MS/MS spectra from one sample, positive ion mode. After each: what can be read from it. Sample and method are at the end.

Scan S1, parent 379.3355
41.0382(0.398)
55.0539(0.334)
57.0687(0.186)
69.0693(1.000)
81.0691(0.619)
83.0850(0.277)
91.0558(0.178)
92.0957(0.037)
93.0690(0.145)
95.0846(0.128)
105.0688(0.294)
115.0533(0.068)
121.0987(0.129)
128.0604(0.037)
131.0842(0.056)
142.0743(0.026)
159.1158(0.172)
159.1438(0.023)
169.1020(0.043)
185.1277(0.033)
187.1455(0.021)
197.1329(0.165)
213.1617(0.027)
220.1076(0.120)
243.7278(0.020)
Composition C28H43+; not identified further. Class: Steroids and steroid derivatives. A better scan would help confirm this. Confidence 0.98. RT = 735 s.
Structure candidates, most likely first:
  Ergosterol, CC(C)C(C)C=CC(C)C1CCC2C3=CC=C4CC(O)CCC4(C)C3CCC21C as [M+H-H2O]+, p=23%
  CC(C)C(C)C=CC(C)C1CCC2C3C(O)C=C4CC(O)CCC4(C)C3CCC12C as [M+H-2H2O]+, p=7%
  CC1=C(C=CC2=CCCC3(C)C2CCC3C(C)C=CC(C)C(C)C)CC(O)CC1 as [M+H-H2O]+, p=4%
  ergosta-7,22-diene-3beta,6beta-diol, CC(C)C(C)C=CC(C)C1CCC2C3=CC(O)C4CC(O)CCC4(C)C3CCC21C as [M+H-2H2O]+, p=3%
  not listed, p=63%

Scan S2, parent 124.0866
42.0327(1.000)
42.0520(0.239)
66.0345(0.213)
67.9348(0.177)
Best ion formula, uncertain: C6H10N3+. RT = 747 s

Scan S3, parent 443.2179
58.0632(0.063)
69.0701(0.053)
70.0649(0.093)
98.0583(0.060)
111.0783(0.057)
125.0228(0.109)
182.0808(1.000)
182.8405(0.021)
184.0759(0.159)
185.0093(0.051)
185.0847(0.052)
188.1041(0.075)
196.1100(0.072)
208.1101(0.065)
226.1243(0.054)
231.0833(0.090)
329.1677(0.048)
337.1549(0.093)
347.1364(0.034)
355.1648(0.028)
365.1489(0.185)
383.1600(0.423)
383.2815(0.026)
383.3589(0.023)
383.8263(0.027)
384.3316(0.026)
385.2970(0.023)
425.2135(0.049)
Fragment formulas: 383.1600 C21H23N2O5+, 365.1489 C21H21N2O4+, 182.0808 C9H12NO3+. Best ion formula, uncertain: C24H31N2O6+. Confidence 0.82. RT = 748 s

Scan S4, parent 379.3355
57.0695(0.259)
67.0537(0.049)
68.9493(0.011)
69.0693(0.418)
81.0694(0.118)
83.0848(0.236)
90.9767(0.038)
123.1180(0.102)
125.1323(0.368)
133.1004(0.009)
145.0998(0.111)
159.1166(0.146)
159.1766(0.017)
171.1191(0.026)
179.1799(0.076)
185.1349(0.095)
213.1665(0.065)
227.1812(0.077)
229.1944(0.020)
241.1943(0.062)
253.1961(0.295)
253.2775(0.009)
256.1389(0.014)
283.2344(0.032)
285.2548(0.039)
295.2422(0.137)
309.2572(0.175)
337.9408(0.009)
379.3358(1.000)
Peaks explained: 125.1323 C9H17+, 83.0848 C6H11+, 69.0693 C5H9+, 57.0695 C4H9+. Tentatively Ergosterol, CC(C)C(C)C=CC(C)C1CCC2C3=CC=C4CC(O)CCC4(C)C3CCC21C (C28H44O, [M+H-H2O]+). Class: Steroids and steroid derivatives. Confidence 0.56. RT = 735 s.
Structure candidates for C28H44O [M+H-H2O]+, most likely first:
  Ergosterol, CC(C)C(C)C=CC(C)C1CCC2C3=CC=C4CC(O)CCC4(C)C3CCC21C, p=56%
  not listed, p=44%

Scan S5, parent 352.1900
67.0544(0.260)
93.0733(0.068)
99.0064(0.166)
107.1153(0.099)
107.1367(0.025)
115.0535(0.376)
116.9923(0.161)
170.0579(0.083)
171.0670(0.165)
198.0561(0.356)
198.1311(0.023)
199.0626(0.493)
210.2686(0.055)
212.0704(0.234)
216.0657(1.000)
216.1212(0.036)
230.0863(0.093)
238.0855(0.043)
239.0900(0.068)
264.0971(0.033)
Fragment formulas: 216.0657 C12H10NO3+, 212.0704 C13H10NO2+, 115.0535 C9H7+, 67.0544 C5H7+. Best ion formula, uncertain: C22H26NO3+. Confidence 0.81. RT = 753 s

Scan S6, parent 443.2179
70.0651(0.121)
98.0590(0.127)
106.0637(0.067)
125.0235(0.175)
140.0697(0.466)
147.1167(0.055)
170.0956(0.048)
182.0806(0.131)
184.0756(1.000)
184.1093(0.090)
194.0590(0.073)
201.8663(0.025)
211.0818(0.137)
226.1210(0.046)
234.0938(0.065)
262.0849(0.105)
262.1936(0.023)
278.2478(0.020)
By mass alone: 147.1167 C11H15+, 125.0235 C6H5O3+, 70.0651 C4H8N+. RT = 750 s

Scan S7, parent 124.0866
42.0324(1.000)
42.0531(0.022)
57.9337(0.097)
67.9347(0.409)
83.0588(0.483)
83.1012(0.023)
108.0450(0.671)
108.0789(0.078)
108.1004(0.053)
Composition C6H10N3+; not identified further. A better scan would help confirm this. Much of the strong signal is not assigned to this ion. RT = 732 s

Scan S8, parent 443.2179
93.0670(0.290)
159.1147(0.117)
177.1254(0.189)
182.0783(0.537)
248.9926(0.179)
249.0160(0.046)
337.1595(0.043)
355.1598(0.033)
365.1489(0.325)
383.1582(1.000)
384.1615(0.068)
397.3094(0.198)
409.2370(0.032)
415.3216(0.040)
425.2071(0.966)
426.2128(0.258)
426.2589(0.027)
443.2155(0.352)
Precursor loses H2O to 425.2071. Best ion formula, uncertain: C24H31N2O6+. A better scan would help confirm this. Confidence 0.81. RT = 751 s

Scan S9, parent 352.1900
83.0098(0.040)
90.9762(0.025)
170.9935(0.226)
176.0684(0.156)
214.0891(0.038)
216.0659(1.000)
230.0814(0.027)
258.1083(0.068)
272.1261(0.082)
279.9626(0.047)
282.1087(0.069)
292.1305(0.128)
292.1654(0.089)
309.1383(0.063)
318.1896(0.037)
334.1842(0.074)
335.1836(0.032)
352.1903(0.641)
Best ion formula, uncertain: C22H26NO3+. Confidence 0.88. RT = 754 s

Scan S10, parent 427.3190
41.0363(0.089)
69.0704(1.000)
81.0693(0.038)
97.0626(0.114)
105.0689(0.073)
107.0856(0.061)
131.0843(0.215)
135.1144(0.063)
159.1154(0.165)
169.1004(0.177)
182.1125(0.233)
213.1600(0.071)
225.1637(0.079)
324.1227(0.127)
Composition C28H43O3+; not identified further. A better scan would help confirm this. Confidence 0.96. RT = 752 s

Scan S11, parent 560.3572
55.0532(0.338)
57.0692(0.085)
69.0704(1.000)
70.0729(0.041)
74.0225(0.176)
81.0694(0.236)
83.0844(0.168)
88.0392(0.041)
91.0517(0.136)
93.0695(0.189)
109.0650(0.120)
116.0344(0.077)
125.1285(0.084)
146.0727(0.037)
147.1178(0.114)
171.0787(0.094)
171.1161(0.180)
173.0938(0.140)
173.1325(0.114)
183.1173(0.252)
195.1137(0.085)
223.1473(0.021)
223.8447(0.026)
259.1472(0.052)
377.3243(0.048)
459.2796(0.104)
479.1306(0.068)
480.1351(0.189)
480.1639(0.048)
Fragments: 183.1173 C14H15+, 81.0694 C6H9+, 69.0704 C5H9+, 55.0532 C4H7+. Best ion formula, uncertain: C32H50NO7+. Confidence 0.80. RT = 732 s

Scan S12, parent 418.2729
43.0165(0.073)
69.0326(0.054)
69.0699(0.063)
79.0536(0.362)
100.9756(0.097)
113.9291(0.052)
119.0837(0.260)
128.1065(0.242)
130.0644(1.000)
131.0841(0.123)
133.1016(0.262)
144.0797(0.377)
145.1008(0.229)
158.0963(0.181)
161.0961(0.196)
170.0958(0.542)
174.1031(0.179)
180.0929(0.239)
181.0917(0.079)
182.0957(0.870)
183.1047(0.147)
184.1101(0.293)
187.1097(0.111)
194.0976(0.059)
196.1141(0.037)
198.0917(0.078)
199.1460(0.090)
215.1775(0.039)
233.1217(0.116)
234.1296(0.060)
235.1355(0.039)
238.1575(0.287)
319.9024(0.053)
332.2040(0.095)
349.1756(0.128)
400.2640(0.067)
Assigned ions: 182.0957 C13H12N+, 130.0644 C9H8N+. Best ion formula, uncertain: C28H36NO2+. Confidence 0.55. RT = 736 s

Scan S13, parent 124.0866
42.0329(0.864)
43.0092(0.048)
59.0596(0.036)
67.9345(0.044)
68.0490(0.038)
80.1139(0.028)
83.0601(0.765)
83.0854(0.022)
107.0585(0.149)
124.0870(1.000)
Composition C6H10N3+; not identified further. A better scan would help confirm this. Confidence 0.98. RT = 755 s

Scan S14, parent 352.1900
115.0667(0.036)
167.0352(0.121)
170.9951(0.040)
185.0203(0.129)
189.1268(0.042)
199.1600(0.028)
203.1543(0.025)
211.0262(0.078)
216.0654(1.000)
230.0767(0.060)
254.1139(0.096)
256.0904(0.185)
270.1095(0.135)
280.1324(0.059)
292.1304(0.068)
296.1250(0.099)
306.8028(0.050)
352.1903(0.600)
Peaks explained: 280.1324 C18H18NO2+, 216.0654 C12H10NO3+, 189.1268 C13H17O+. Best ion formula, uncertain: C22H26NO3+. Confidence 0.65. RT = 756 s

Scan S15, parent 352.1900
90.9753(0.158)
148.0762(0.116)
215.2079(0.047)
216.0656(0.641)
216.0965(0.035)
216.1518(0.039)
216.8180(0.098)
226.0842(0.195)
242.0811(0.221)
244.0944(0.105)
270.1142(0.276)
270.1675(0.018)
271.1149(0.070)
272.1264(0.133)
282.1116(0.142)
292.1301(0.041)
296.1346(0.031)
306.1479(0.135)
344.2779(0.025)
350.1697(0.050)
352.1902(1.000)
Precursor loses C2H6O to 306.1479. Peaks explained: 282.1116 C17H16NO3+, 242.0811 C14H12NO3+, 216.0656 C12H10NO3+. Best ion formula, uncertain: C22H26NO3+. Confidence 0.86. RT = 752 s

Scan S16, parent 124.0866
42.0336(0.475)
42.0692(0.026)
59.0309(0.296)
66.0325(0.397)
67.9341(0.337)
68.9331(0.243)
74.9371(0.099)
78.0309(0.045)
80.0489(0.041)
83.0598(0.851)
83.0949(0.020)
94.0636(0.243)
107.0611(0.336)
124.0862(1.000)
Precursor loses NH3 to 107.0611. Composition C6H10N3+; not identified further. A better scan would help confirm this. RT = 747 s

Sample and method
Sample origin: Aspergillus section Flavi
Acquired on: Agilent Quadrupole Time-of-Flight LC/MS
Study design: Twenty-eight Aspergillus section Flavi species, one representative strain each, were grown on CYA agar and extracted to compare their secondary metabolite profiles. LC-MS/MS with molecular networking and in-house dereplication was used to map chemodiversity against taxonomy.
Medium: Czapek yeast agar (CYA)
Material: agar culture plugs
Time: 7 days
Extract: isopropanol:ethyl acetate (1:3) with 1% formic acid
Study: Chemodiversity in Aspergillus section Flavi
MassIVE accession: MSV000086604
